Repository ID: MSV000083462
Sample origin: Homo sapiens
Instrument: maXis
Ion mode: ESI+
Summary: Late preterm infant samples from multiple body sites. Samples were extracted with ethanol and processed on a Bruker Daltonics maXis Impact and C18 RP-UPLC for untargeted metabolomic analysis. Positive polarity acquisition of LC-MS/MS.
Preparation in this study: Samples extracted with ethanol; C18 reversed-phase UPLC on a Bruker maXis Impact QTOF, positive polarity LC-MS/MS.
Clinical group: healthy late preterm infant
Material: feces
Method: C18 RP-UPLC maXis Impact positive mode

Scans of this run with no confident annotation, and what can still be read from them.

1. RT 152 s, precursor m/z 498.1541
strong (>30%): 185.082 [C9H13O4+]
medium (5-30%): 115.042 153.056 [C8H9O3+] 154.065 170.059 186.085 197.083 [C10H13O4+] 209.082 227.094 263.093 281.103
weak (<5%): 87.045 97.031 133.051 167.071 194.059 201.007 203.025 223.099 235.102 251.090 259.064 268.073 313.065 317.081 403.091
Assignment: Ion formula probably C19H29N3NaO9S+. Another ion of the same compound would help confirm this. Estimated probability 0.81.

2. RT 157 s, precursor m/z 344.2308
strong (>30%): 89.061 [C4H9O2+] 133.087 [C6H13O3+]
medium (5-30%): 105.035 [C7H5O+] 163.076 [C10H11O2+] 177.113 [C8H17O4+] 327.205 [C14H31O8+ (NH3 lost)]
weak (<5%): 87.045 90.064 107.073 134.091 183.081 195.123 221.140 239.152 283.179 [C12H27O7+ (C2H7NO lost)] 328.207
Assignment: [M+NH4]+ of C14H30O8, probably heptaethylene glycol, OCCOCCOCCOCCOCCOCCOCCO. Class: Organooxygen compounds. A better scan would help confirm this. Estimated probability 0.79.
Candidates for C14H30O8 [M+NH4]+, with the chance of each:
- heptaethylene glycol, OCCOCCOCCOCCOCCOCCOCCO 79%
- not listed 21%

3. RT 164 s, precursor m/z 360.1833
strong (>30%): 105.035 [C7H5O+] 163.077 [C10H11O2+]
medium (5-30%): 121.029 [C7H5O2+] 164.082 285.066 303.142
weak (<5%): 95.087 [C7H11+]
Assignment: Tentatively Di(propylene glycol) dibenzoate, CC(COCC(C)OC(=O)c1ccccc1)OC(=O)c1ccccc1 (C20H22O5, [M+NH4]+). Class: Benzene and substituted derivatives. Estimated probability 0.62.
Candidates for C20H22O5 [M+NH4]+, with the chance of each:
- Di(propylene glycol) dibenzoate, CC(COCC(C)OC(=O)c1ccccc1)OC(=O)c1ccccc1 62%
- 2-(2-benzoyloxypropoxy)propyl benzoate, CC(COC(=O)c1ccccc1)OCC(C)OC(=O)c1ccccc1 14%
- 2-(1-benzoyloxypropan-2-yloxy)propyl benzoate, CC(COC(=O)c1ccccc1)OC(C)COC(=O)c1ccccc1 6%
- 3-(3-benzoyloxypropoxy)propyl benzoate, O=C(OCCCOCCCOC(=O)c1ccccc1)c1ccccc1 4%
- not listed 14%

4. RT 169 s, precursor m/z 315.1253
strong (>30%): 105.035 [C7H5O+] 149.061 [C9H9O2+]
medium (5-30%): 103.077 [C5H11O2+] 150.064
weak (<5%): 89.061 106.038 133.088
Assignment: Likely Diethylene glycol dibenzoate, O=C(OCCOCCOC(=O)c1ccccc1)c1ccccc1 or a close isomer (C18H18O5, [M+H]+). Estimated probability 0.89.
Candidates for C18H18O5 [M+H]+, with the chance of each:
- Diethylene glycol dibenzoate, O=C(OCCOCCOC(=O)c1ccccc1)c1ccccc1 48%
- not listed 52%

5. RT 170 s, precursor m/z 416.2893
strong (>30%): 89.061 [C4H9O2+] 133.087 [C6H13O3+] 177.114 [C8H17O4+] 371.234 [C16H35O9+ (C2H7N lost)]
medium (5-30%): 87.045 [C4H7O2+] 105.036 [C7H5O+] 120.083 134.087 139.042 149.061 [C9H9O2+] 193.065 221.142 233.076 283.175 [C12H27O7+] 327.203 [C14H31O8+ (C4H11NO lost)] 372.237 416.289 [C18H42NO9+ precursor]
weak (<5%): 149.040 283.030
Assignment: Likely formula C18H38O9 ([M+NH4]+, ion C18H42NO9+). Class: Organooxygen compounds. Estimated probability 0.82.
Candidates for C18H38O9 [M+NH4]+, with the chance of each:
- 3,6,9,12,15,18,21,24-octaoxahexacosan-1-ol, CCOCCOCCOCCOCCOCCOCCOCCOCCO 41%
- not listed 59%

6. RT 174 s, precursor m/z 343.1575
strong (>30%): 105.035 [C7H5O+] 163.077 [C10H11O2+]
medium (5-30%): 106.040 164.081 181.050 [C9H9O4+]
weak (<5%): 95.048 97.030 105.012 107.047 125.062 137.059 140.048 143.096 145.050 155.072 182.054 231.053 249.079 341.194
Assignment: Tentatively Di(propylene glycol) dibenzoate, CC(COCC(C)OC(=O)c1ccccc1)OC(=O)c1ccccc1 (C20H22O5, [M+H]+). Class: Benzene and substituted derivatives. Estimated probability 0.59.
Candidates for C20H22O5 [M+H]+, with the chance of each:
- Di(propylene glycol) dibenzoate, CC(COCC(C)OC(=O)c1ccccc1)OC(=O)c1ccccc1 59%
- 2-(2-benzoyloxypropoxy)propyl benzoate, CC(COC(=O)c1ccccc1)OCC(C)OC(=O)c1ccccc1 11%
- 3-(3-benzoyloxypropoxy)propyl benzoate, O=C(OCCCOCCCOC(=O)c1ccccc1)c1ccccc1 10%
- 2-(1-benzoyloxypropan-2-yloxy)propyl benzoate, CC(COC(=O)c1ccccc1)OC(C)COC(=O)c1ccccc1 9%
- not listed 11%

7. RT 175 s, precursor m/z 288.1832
strong (>30%): 82.067 [C5H8N+] 128.072 [C6H10NO2+]
medium (5-30%): 98.096 [C6H12N+] 99.083 101.061 [C5H9O2+] 129.075 142.122 [C8H16NO+] 145.050 [C6H9O4+] 146.084 [C6H12NO3+] 174.078 [C7H12NO4+] 197.011 215.025 242.177 [C13H24NO3+ (CH2O2 lost)] 259.089
weak (<5%): 131.003
Assignment: Ion formula probably C14H26NO5+. A better scan would help confirm this. Estimated probability 0.85.

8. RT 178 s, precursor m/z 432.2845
strong (>30%): 89.061 [C4H9O2+] 133.088 [C6H13O3+] 177.114 [C8H17O4+]
medium (5-30%): 134.091 415.257 [C18H39O10+ (NH3 lost)]
weak (<5%): 87.046 [C4H7O2+] 90.065 107.071 131.071 178.118 221.141 [C10H21O5+] 327.205 371.231 416.263
Assignment: [M+NH4]+ of C18H38O10, probably Nonaethylene glycol, OCCOCCOCCOCCOCCOCCOCCOCCOCCO. Class: Organooxygen compounds. Estimated probability 0.88.
Candidates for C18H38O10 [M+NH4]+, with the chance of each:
- Nonaethylene glycol, OCCOCCOCCOCCOCCOCCOCCOCCOCCO 88%
- not listed 12%

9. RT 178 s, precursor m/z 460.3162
strong (>30%): 89.061 [C4H9O2+] 133.087 [C6H13O3+] 177.114 [C8H17O4+] 231.056 249.068 287.082 305.093 415.259 [C18H39O10+ (C2H7N lost)]
medium (5-30%): 134.091 175.098 [C8H15O4+] 213.047 221.139 [C10H21O5+] 229.080 247.087 306.097 327.204 [C14H31O8+] 371.232 416.262 460.319 [C20H46NO10+ precursor]
weak (<5%): 90.064 105.034 107.071 131.070 178.114 193.064 195.036 195.060 215.085 239.150 247.025 250.071 265.161 283.163 417.260 439.216 457.223
Assignment: Likely formula C20H42O10 ([M+NH4]+, ion C20H46NO10+). Class: Organooxygen compounds. A better scan would help confirm this. Estimated probability 0.79.
Candidates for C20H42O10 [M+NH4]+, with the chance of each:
- PEG-10EO, CCOCCOCCOCCOCCOCCOCCOCCOCCOCCO 39%
- not listed 61%

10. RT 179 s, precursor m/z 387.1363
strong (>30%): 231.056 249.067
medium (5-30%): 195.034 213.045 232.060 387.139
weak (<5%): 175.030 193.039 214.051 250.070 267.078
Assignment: Likely metal adduct ion. Estimated probability 0.60.

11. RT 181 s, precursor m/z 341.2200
strong (>30%): 103.077 [C5H11O2+] 105.035 [C7H5O+] 163.076 [C10H11O2+]
medium (5-30%): 87.046 [C4H7O2+] 89.062 [C4H9O2+] 133.088 [C6H13O3+] 181.050 249.068 339.144
weak (<5%): 103.056 104.082 109.067 147.104 164.080 179.107 231.056
Assignment: Ion formula probably C15H33O8+. Another ion of the same compound would help confirm this. Estimated probability 0.83.

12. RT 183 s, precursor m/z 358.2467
strong (>30%): 89.062 [C4H9O2+] 103.077 [C5H11O2+] 105.035 [C7H5O+] 163.078 [C10H11O2+] 217.076 235.088
medium (5-30%): 86.098 95.053 123.081 [C8H11O+] 132.104 133.087 [C6H13O3+] 147.104 [C7H15O3+] 164.039 177.113 [C8H17O4+] 181.054 199.066 200.138 215.065 233.070 236.090 237.092
weak (<5%): 182.050 193.086 [C11H13O3+] 200.066 215.033 218.082 253.091
Assignment: Composition C15H36NO8+; not identified further. A better scan would help confirm this. Estimated probability 0.96.

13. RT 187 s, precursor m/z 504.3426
strong (>30%): 89.061 [C4H9O2+] 133.087 [C6H13O3+] 177.114 [C8H17O4+] 459.282 [C20H43O11+ (C2H7N lost)] 504.340 [C22H50NO11+ precursor]
medium (5-30%): 131.051 [C9H7O+] 134.088 167.072 [C9H11O3+] 205.085 [C12H13O3+] 207.104 [C12H15O3+] 221.138 [C10H21O5+] 249.117 415.253 [C18H39O10+ (C4H11NO lost)] 460.292
weak (<5%): 87.049 131.070 [C6H11O3+] 135.098 163.074 175.098 181.049 [C9H9O4+] 199.011 219.086 233.076 239.145 249.085 261.113 265.168 320.100 337.109 371.227
Assignment: Tentatively CCOCCOCCOCCOCCOCCOCCOCCOCCOCCOCCO (C22H46O11, [M+NH4]+). Class: Organooxygen compounds. A better scan would help confirm this. Estimated probability 0.55.
Candidates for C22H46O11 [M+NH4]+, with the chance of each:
- CCOCCOCCOCCOCCOCCOCCOCCOCCOCCOCCO 55%
- OCCOCCOCCOCCOCCCCOCCOCCOCCOCCOCCO 3%
- not listed 42%

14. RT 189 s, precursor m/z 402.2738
strong (>30%): 89.061 [C4H9O2+] 103.077 [C5H11O2+] 133.088 [C6H13O3+] 147.103 [C7H15O3+] 177.115 [C8H17O4+]
medium (5-30%): 104.081 105.036 385.248 [C17H37O9+ (NH3 lost)]
weak (<5%): 59.053 87.045 107.073 131.072 133.975 134.092 148.105 149.059 163.070 167.072 [C9H11O3+] 191.131 215.026 233.079 341.216 399.310
Assignment: [M+NH4]+ of C17H36O9, probably COCCOCCOCCOCCOCCOCCOCCOCCO. Class: Organooxygen compounds. Estimated probability 0.76.
Candidates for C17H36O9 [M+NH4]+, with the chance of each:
- COCCOCCOCCOCCOCCOCCOCCOCCO 76%
- not listed 24%

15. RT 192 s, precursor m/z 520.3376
strong (>30%): 89.061 [C4H9O2+] 133.087 [C6H13O3+] 177.114 [C8H17O4+]
medium (5-30%): 134.090 221.139 [C10H21O5+] 503.310 [C22H47O12+ (NH3 lost)]
weak (<5%): 87.045 [C4H7O2+] 90.065 107.072 131.071 175.098 178.117 265.167 309.193 459.286 504.314 520.339 [C22H50NO12+ precursor]
Assignment: [M+NH4]+ of C22H46O12, probably undecaethylene glycol, OCCOCCOCCOCCOCCOCCOCCOCCOCCOCCOCCO. Class: Organooxygen compounds. Estimated probability 0.85.
Candidates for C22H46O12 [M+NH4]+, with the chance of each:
- undecaethylene glycol, OCCOCCOCCOCCOCCOCCOCCOCCOCCOCCOCCO 85%
- not listed 15%

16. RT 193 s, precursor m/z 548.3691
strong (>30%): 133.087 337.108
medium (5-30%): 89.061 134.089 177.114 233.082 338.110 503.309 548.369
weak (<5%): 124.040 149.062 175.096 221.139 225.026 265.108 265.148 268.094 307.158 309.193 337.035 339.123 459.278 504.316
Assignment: Ion formula probably C24H54NO12+. A better scan would help confirm this. Some main peaks are unassigned, so the spectrum may be mixed.
